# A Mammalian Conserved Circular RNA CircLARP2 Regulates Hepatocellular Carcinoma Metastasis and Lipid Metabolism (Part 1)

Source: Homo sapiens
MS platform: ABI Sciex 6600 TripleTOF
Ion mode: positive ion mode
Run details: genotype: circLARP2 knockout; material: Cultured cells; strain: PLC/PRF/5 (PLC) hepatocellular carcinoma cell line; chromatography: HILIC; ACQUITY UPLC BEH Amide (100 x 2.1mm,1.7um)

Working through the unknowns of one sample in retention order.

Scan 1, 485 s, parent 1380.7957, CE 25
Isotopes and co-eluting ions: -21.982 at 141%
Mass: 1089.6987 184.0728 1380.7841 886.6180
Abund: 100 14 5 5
ion: - [C10H11NNaO+] [precursor] -
Identity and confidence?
Ion C65H119N3NaO26+, likely [M+Na]+ of C65H119N3O26; structure open. This ion alone may not settle the call.

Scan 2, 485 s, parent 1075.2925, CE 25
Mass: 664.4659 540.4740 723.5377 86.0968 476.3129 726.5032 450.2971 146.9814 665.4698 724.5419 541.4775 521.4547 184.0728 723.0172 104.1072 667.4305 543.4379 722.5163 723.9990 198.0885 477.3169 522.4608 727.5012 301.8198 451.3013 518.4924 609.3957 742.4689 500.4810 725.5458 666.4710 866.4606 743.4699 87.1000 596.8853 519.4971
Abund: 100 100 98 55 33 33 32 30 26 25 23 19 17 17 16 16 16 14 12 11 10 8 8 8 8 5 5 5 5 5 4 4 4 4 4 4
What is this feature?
Fragments with one fitting formula: 104.1072 C5H14NO+, 86.0968 C5H12N+. Possible markers: 104.1072 (choline). No formula scored well. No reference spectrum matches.

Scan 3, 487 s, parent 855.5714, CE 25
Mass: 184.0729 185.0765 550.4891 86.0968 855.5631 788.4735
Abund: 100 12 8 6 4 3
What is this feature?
Likely the lipid PC 42:10 (C50H80NO8P, [M+H]+). What was isolated is the M+1 isotope of that ion.

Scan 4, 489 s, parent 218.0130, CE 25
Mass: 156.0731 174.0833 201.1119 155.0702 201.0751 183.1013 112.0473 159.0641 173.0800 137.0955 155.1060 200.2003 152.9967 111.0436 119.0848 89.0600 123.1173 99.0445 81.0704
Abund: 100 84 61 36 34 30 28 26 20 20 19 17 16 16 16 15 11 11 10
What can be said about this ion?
Fragments with one fitting formula: 111.0436 C6H7O2+, 99.0445 C5H7O2+. No formula scored well. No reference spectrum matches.

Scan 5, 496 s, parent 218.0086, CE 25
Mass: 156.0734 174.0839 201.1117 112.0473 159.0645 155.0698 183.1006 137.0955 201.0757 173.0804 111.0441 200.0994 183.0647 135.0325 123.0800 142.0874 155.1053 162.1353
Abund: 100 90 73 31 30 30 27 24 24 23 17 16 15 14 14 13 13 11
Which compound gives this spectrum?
No formula scored well. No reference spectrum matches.

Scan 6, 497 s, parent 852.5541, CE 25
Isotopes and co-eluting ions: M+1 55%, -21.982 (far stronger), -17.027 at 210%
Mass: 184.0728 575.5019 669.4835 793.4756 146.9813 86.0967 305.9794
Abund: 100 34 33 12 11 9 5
ion: [C5H15NO4P+] [C37H67O4+] [C38H70O7P+] - - - -
Annotation?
Ion formula probably C43H83NO13P+. This ion alone may not settle the call.

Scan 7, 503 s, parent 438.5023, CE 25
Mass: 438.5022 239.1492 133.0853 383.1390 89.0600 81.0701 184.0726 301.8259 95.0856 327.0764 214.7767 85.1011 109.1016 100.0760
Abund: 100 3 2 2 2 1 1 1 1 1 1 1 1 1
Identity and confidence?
Fragments with one fitting formula: 109.1016 C8H13+, 100.0760 C5H10NO+, 95.0856 C7H11+, 89.0600 C4H9O2+, 85.1011 C6H13+, 81.0701 C6H9+. Possible markers: 89.0600 (polyethylene glycol unit). No formula scored well. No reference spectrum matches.

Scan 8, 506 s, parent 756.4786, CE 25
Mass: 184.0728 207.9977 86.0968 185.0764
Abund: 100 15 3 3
ion: - [C3H8NNaO6P+] - -
Identity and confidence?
Ion formula probably C38H72NNaO10P+. Class: Glycerophospholipids. This ion alone may not settle the call. The spectrum may be mixed.

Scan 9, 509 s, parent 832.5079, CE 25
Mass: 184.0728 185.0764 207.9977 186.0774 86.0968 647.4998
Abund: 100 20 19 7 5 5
ion: - - [C3H8NNaO6P+] - [C5H12N+] -
Identity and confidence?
Ion formula probably C44H76NNaO10P+. The spectrum may be mixed.

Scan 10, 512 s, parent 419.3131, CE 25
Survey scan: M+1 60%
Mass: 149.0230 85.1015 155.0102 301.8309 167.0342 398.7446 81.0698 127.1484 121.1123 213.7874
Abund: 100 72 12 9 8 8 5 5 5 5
ion: [C8H5O3+] [C6H13+] - - [C8H7O4+] - [C6H9+] [C9H19+] - -
Best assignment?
Ion C26H43O4+, likely [M+H]+ of C26H42O4; structure open.
Ranked candidates for C26H42O4 [M+H]+: 0.30 Diisononyl phthalate, CC(C)CCCCCCOC(=O)c1ccccc1C(=O)OCCCCCCC(C)C | 0.06 Bis(3,5,5-trimethylhexyl) phthalate, CC(CCOC(=O)c1ccccc1C(=O)OCCC(C)CC(C)(C)C)CC(C)(C)C | 0.05 Dinonyl phthalate, CCCCCCCCCOC(=O)c1ccccc1C(=O)OCCCCCCCCC | 0.59 not listed

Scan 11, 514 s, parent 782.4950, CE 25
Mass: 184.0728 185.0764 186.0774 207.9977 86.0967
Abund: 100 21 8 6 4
ion: - - - [C3H8NNaO6P+] -
Best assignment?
Ion formula probably C40H74NNaO10P+. This ion alone may not settle the call. The spectrum may be mixed.

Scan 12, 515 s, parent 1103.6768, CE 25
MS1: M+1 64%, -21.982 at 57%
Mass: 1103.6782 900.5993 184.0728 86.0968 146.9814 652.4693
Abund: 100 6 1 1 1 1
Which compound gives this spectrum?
Precursor loses C8H13NO5 to 900.5993. Fragments with one fitting formula: 86.0968 C5H12N+. No formula scored well. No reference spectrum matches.

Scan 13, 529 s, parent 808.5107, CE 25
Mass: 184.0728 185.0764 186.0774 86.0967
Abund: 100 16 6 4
ion: - - - [C5H12N+]
What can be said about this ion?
Ion formula probably C42H76NNaO10P+. This ion alone may not settle the call. The spectrum may be mixed.

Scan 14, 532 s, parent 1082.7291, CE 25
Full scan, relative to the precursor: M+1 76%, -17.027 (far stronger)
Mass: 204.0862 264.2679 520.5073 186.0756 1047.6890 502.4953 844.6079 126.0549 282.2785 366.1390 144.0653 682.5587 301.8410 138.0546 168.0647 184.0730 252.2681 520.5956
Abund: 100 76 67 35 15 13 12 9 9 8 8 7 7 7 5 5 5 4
ion: [C8H14NO5+] [C18H34N+] - [C8H12NO4+] - [C29H64N3O3+] [C41H86N3O14+] [C6H8NO2+] [C18H36NO+] [C14H24NO10+] [C6H10NO3+] [C35H76N3O9+] - [C7H8NO2+] [C8H10NO3+] - [C17H34N+] -
Identity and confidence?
Tentatively CCCCCCCCCCCCCC=CC(O)C(COC1OC(CO)C(OC2OC(CO)C(O)C(OC3OC(CO)C(O)C(O)C3NC(C)=O)C2O)C(O)C1O)NC(=O)CCCCCCCCCCCCCCC or a related isomer (C54H100N2O18, [M+NH4]+). Class: Sphingolipids.

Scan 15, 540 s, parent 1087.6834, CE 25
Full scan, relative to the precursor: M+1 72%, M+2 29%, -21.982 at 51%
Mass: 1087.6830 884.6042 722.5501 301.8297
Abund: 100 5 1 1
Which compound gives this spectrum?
Ion formula probably C54H100N2NaO18+.
Ranked candidates for C54H100N2O18 [M+Na]+: 0.35 CCCCCCCCCCCCCC=CC(O)C(COC1OC(CO)C(OC2OC(CO)C(O)C(OC3OC(CO)C(O)C(O)C3NC(C)=O)C2O)C(O)C1O)NC(=O)CCCCCCCCCCCCCCC | 0.65 not listed
